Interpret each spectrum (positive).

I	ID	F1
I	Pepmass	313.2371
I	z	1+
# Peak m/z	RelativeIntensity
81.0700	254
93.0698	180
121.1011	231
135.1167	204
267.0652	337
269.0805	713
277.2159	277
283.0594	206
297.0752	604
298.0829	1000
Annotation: Tentative composition C18H33O4+. Retention time: 4.4 min.

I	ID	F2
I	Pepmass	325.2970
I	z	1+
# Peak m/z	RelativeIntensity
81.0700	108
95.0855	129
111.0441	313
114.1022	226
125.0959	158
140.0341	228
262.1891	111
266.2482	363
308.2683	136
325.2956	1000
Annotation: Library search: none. No confident formula. Small ions: 114.1022 C5H12N3+, 95.0855 C7H11+, 81.0700 C6H9+. Retention time: 4.5 min.

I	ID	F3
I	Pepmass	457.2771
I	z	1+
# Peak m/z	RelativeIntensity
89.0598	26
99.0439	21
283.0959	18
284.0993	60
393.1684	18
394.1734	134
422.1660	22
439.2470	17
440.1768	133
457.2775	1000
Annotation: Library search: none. No confident formula. Small ions: 89.0598 C4H9O2+. Often a marker: 89.0598 (polyethylene glycol unit); isomers are possible. Retention time: 4.0 min.

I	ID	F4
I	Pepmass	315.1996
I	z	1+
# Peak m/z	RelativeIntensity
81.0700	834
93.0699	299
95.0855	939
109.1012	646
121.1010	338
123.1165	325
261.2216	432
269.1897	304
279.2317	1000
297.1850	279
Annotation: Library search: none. No confident formula. Small ions: 123.1165 C9H15+, 109.1012 C8H13+, 95.0855 C7H11+, 93.0699 C7H9+, 81.0700 C6H9+. Retention time: 4.6 min.

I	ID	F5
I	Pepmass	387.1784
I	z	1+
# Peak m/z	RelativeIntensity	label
81.0700	21
121.0646	23
149.0596	49	C9H9O2+
151.0754	1000	C9H11O2+
177.0908	124	C11H13O2+
179.0705	22
191.0699	44	C11H11O3+
319.1324	123	C21H19O3+
351.1574	27
369.1684	51	C22H25O5+
Annotation: Tentatively Arctigenin methyl ether, COc1ccc(CC2COC(=O)C2Cc2ccc(OC)c(OC)c2)cc1OC (C22H26O6, [M+H]+). Estimated probability 0.52. Retention time: 4.3 min.
Candidates for C22H26O6 [M+H]+, with the chance of each: Arctigenin methyl ether, COc1ccc(CC2COC(=O)C2Cc2ccc(OC)c(OC)c2)cc1OC 52%; something else 48%

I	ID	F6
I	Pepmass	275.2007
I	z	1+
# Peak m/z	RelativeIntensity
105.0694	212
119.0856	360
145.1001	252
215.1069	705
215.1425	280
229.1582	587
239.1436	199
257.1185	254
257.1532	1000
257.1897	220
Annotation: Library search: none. No confident formula. Neutral losses: H2O to 257.1897, C2H6O to 229.1582. Small ions: 119.0856 C9H11+, 105.0694 C8H9+. Retention time: 4.3 min.

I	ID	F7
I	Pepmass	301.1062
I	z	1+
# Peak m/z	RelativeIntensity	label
109.1012	108
205.0862	410	C12H13O3+
231.1017	319	C14H15O3+
241.0859	265	C15H13O3+
255.1748	102
269.0810	247	C16H13O4+
271.0598	198	C15H11O5+
283.1696	124
286.0835	389	C16H14O5+•
301.1071	1000	C17H17O5+ precursor
Annotation: C17H17O5+; most likely C17H16O5 as [M+H]+. No structure assigned. Estimated probability 0.82. Retention time: 4.8 min.

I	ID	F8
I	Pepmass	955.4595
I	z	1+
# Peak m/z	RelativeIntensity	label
136.0757	354	C8H10NO+
159.0916	1000	C10H11N2+
196.0968	271	C10H14NO3+
243.1328	351
246.1237	265	C13H16N3O2+
253.1190	168
271.1292	269
274.1183	210	C14H16N3O3+
282.1600	157	C17H20N3O+
569.3069	626
Annotation: C49H63N8O12+; most likely C49H62N8O12 as [M+H]+. No structure assigned. Estimated probability 0.83. Retention time: 4.1 min.

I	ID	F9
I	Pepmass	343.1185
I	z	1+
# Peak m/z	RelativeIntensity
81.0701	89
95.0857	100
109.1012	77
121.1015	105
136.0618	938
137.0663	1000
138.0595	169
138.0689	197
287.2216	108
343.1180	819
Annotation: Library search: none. No confident formula. Small ions: 109.1012 C8H13+, 95.0857 C7H11+, 81.0701 C6H9+. Retention time: 4.7 min.

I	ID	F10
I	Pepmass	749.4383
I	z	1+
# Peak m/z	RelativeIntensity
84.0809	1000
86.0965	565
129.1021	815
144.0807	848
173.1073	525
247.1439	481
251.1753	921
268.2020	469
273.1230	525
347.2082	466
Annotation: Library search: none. No confident formula. Small ions: 173.1073 C11H13N2+, 144.0807 C10H10N+, 86.0965 C5H12N+, 84.0809 C5H10N+. Often a marker: 86.0965 (leucine or isoleucine immonium), 84.0809 (lysine or pipecolate immonium); isomers are possible. Retention time: 4.4 min.

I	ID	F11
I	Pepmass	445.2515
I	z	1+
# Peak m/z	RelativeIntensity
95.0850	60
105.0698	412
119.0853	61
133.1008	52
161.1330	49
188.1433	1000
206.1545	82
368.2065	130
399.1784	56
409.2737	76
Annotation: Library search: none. Candidate ion formulas, none certain: C25H37N2O3S+ 0.16. Small ions: 133.1008 C10H13+, 119.0853 C9H11+, 105.0698 C8H9+, 95.0850 C7H11+. Retention time: 4.5 min.

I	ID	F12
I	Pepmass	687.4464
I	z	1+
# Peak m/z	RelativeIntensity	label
86.0965	1000	C5H12N+
136.0619	902	C5H6N5+
136.0758	873	C8H10NO+
185.1649	308	C10H21N2O+
199.1805	410	C11H23N2O+
213.1599	552	C11H21N2O2+
227.1755	666	C12H23N2O2+
235.1442	652	C13H19N2O2+
263.1392	544	C14H19N2O3+
362.2070	323	C19H28N3O4+
Annotation: C36H59N6O7+; most likely C36H58N6O7 as [M+H]+. No structure assigned. Estimated probability 0.74. Retention time: 4.8 min.
Candidates for C36H58N6O7 [M+H]+, with the chance of each: Nocardiamide A, CCC(C)C1NC(=O)C(CC(C)C)NC(=O)C(C(C)C)NC(=O)C(C(C)C)NC(=O)C(C(C)C)NC(=O)C(Cc2ccc(O)cc2)NC1=O 22%; CCC(C)C1NC(=O)C(CC(C)C)NC(=O)C(C(C)C)NC(=O)C(C(C)C)NC(=O)C(Cc2ccc(O)cc2)NC(=O)C(C(C)C)NC1=O (in silico) 3%; CCC(C)C1NC(=O)C(C(C)C)NC(=O)C(Cc2ccc(O)cc2)NC(=O)C(C(C)C)NC(=O)C(C(C)C)NC(=O)C(CC(C)C)NC1=O (in silico) 3%; something else 72%

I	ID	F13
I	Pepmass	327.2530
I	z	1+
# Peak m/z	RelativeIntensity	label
79.0544	337	C6H7+
81.0700	605	C6H9+
93.0699	614	C7H9+
95.0855	644	C7H11+
107.0855	533	C8H11+
109.1014	329	C8H13+
121.1012	1000
135.1165	688	C10H15+
259.2057	406	C18H27O+
277.2161	958	C18H29O2+
Annotation: C19H35O4+; most likely C19H34O4 as [M+H]+. No structure assigned. Class: Fatty Acyls. Estimated probability 0.74. Retention time: 4.2 min.

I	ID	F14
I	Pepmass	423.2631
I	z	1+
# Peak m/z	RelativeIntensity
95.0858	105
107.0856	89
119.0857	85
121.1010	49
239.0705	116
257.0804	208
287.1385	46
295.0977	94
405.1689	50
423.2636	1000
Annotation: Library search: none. No confident formula. Small ions: 119.0857 C9H11+, 107.0856 C8H11+, 95.0858 C7H11+. Retention time: 4.7 min.

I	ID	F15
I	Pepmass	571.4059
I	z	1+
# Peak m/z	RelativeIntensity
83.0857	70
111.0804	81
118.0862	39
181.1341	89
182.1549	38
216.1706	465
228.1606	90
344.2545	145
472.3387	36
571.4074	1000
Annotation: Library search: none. Candidate ion formulas, none certain: C29H55N4O7+ 0.10. Small ions: 118.0862 C5H12NO2+, 83.0857 C6H11+. Retention time: 4.5 min.

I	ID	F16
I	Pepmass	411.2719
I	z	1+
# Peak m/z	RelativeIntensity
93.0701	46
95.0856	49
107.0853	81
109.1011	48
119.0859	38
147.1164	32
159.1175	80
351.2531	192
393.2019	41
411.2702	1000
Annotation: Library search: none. Candidate ion formulas, none certain: C23H39O6+ 0.28. Small ions: 159.1175 C12H15+, 147.1164 C11H15+, 119.0859 C9H11+, 109.1011 C8H13+, 107.0853 C8H11+, 95.0856 C7H11+, 93.0701 C7H9+. Retention time: 4.9 min.

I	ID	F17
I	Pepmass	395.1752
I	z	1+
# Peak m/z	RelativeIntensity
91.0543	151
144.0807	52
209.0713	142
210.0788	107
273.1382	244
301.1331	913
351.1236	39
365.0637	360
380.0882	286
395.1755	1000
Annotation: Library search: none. No confident formula. Small ions: 144.0807 C10H10N+, 91.0543 C7H7+. Often a marker: 91.0543 (benzyl or tropylium); isomers are possible. Retention time: 4.7 min.

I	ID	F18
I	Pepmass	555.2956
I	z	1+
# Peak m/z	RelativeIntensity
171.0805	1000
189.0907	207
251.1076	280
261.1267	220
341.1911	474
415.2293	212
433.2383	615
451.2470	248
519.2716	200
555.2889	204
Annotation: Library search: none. No confident formula. Retention time: 4.4 min.

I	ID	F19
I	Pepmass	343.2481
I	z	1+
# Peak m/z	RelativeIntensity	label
81.0700	998	C6H9+
91.0542	622	C7H7+
93.0699	1000	C7H9+
95.0855	708	C7H11+
107.0855	802	C8H11+
121.1012	944
131.0854	588	C10H11+
139.1117	825	C9H15O+
275.2001	869	C18H27O2+
297.1483	777
Annotation: A weak lead: FA 18:2;O3 methyl ester, C19H34O5, [M+H]+. Estimated probability 0.51. Retention time: 4.1 min.

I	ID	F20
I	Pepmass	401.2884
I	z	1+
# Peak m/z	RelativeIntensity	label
81.0700	1000	C6H9+
93.0699	269	C7H9+
95.0855	971	C7H11+
107.0854	263	C8H11+
109.1012	543	C8H13+
121.1010	383
123.1164	312	C9H15+
135.1169	262	C10H15+
261.2222	311
279.2317	354	C18H31O2+
Annotation: Tentative composition C22H41O6+. Estimated probability 0.69. Retention time: 4.5 min.

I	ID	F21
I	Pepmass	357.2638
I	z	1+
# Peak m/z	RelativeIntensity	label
81.0700	956	C6H9+
93.0699	219	C7H9+
95.0855	1000	C7H11+
109.1012	530	C8H13+
121.1012	303
123.1170	248	C9H15+
135.1166	230	C10H15+
261.2209	264	C18H29O+
279.2318	312	C18H31O2+
357.2622	281	C20H37O5+ precursor
Annotation: C20H37O5+; most likely C20H36O5 as [M+H]+. No structure assigned. Estimated probability 0.79. Retention time: 4.2 min.

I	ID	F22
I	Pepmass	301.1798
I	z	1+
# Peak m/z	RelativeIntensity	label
85.0649	256	C5H9O+
95.0854	165	C7H11+
199.1113	150	C14H15O+
215.1433	153	C15H19O+
240.2322	1000
241.1220	218	C16H17O2+
255.1736	200	C18H23O+
283.1689	428	C19H23O2+
283.2051	248
301.1789	666	C19H25O3+ precursor
Annotation: Composition C19H25O3+; not identified further. Estimated probability 0.98. Retention time: 4.4 min.

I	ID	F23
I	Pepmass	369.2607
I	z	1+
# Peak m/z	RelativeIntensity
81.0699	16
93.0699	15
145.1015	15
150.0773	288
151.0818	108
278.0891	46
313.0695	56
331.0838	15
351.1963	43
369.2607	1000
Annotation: Composition C19H38NaO5+; not identified further. Another ion of the same compound would help confirm this. Retention time: 4.4 min.

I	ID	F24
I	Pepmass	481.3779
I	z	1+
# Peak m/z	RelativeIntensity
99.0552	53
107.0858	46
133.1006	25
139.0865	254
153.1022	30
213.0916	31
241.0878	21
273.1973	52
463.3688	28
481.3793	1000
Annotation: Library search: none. Candidate ion formulas, none certain: C31H49N2O2+ 0.89. If right, neutral C31H48N2O2, [M+H]+. If C31H49N2O2+: fragment formulas: 463.3688 C31H47N2O+, 273.1973 C17H25N2O+, 213.0916 C14H13O2+, 153.1022 C8H13N2O+, 139.0865 C7H11N2O+, 133.1006 C10H13+, 107.0858 C8H11+, 99.0552 C4H7N2O+. Neutral losses: H2O to 463.3688. Retention time: 4.5 min.

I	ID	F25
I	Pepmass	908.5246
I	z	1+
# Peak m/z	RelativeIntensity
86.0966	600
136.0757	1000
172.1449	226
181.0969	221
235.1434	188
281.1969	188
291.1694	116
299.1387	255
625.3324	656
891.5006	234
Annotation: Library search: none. No confident formula. Neutral losses: NH3 to 891.5006. Small ions: 86.0966 C5H12N+. Often a marker: 86.0966 (leucine or isoleucine immonium); isomers are possible. Retention time: 4.3 min.

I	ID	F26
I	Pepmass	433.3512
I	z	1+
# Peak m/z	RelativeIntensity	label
81.0701	741	C6H9+
95.0855	792	C7H11+
109.1012	440	C8H13+
121.1011	695
141.0544	537	C7H9O3+
145.1014	508	C11H13+
159.1169	466	C12H15+
361.3097	1000	C24H41O2+
379.3202	857	C24H43O3+
398.1963	498
Annotation: C24H49O6+; most likely C24H48O6 as [M+H]+. No structure assigned. A better scan would help confirm this. Estimated probability 0.71. Retention time: 4.7 min.

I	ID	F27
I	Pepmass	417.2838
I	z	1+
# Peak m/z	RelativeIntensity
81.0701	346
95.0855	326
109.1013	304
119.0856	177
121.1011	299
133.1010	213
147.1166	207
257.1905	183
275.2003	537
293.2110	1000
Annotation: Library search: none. Candidate ion formulas, none certain: C23H37N4O3+ 0.15. Small ions: 147.1166 C11H15+, 133.1010 C10H13+, 119.0856 C9H11+, 109.1013 C8H13+, 95.0855 C7H11+, 81.0701 C6H9+. Retention time: 4.0 min.

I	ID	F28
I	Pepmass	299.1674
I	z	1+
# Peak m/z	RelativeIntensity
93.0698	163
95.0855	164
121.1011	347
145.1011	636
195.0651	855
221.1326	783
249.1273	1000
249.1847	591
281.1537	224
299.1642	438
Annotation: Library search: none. No confident formula. Small ions: 95.0855 C7H11+, 93.0698 C7H9+. Retention time: 4.6 min.

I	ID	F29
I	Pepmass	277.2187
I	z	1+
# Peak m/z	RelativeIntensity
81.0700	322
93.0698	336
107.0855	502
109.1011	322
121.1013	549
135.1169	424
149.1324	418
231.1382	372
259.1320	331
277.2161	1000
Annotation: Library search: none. No confident formula. Retention time: 4.4 min.

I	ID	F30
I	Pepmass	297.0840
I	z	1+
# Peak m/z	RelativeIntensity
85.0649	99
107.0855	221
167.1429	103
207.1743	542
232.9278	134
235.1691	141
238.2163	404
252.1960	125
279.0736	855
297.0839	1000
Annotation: Likely Flunixin, Cc1c(Nc2ncccc2C(=O)O)cccc1C(F)(F)F (C14H11F3N2O2, [M+H]+). Retention time: 4.0 min.

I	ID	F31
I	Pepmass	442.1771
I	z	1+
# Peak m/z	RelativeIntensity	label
121.1011	30
147.1163	32
237.0650	130	C14H9N2O2+
269.0916	1000	C15H13N2O3+
297.1018	60	C20H13N2O+
326.1290	131	C21H16N3O+
327.1358	72
354.1259	34
386.1503	711	C23H20N3O3+
424.2507	67
Annotation: Tentative composition C26H24N3O4+. Estimated probability 0.65. Retention time: 4.6 min.

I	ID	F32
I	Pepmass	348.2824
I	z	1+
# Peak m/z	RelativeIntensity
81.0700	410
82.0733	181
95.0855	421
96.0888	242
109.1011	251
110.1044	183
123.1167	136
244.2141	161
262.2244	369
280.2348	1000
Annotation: Composition C19H39O5+; not identified further. The selected precursor is its M+1 isotope peak. Retention time: 4.4 min.

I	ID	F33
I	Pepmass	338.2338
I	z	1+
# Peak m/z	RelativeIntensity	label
159.1169	282	C12H15+
205.1221	202	C13H17O2+
215.1797	96	C16H23+
243.1748	430	C17H23O+
257.1914	362	C18H25O+
261.1848	400	C17H25O2+
285.1848	111	C19H25O2+
303.1952	1000	C19H27O3+
321.1702	93
321.2059	621	C19H29O4+
Annotation: C19H32NO4+; most likely C19H28O4 as [M+NH4]+. No structure assigned. Estimated probability 0.82. Retention time: 4.2 min.
Candidates for C19H28O4 [M+NH4]+, with the chance of each: CC12COC(=O)CC1CCC1C2C(=O)CC2(C)C1CCC2(C)O 9%; CC12C(=O)OC(=O)CC1CCC1C2CCC2(C)C1CCC2(C)O 7%; CC(=O)C1OC(=O)CC2C1(C)CCC1C(C)(C)C(=O)CCC12C 4%; something else 80%

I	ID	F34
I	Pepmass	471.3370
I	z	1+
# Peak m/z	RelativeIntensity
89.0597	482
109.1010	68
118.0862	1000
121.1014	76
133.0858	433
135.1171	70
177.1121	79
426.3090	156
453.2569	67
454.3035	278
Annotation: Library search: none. No confident formula. Small ions: 135.1171 C10H15+, 118.0862 C5H12NO2+, 109.1010 C8H13+, 89.0597 C4H9O2+. Often a marker: 89.0597 (polyethylene glycol unit); isomers are possible. Retention time: 4.5 min.

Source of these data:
Listed for the study as a whole: Pseudomonas, Bacillus, Melon
Acquired on: Q Exactive
Sample: material: soil; treatment: uninoculated control
Project: bacterized plants
Accession: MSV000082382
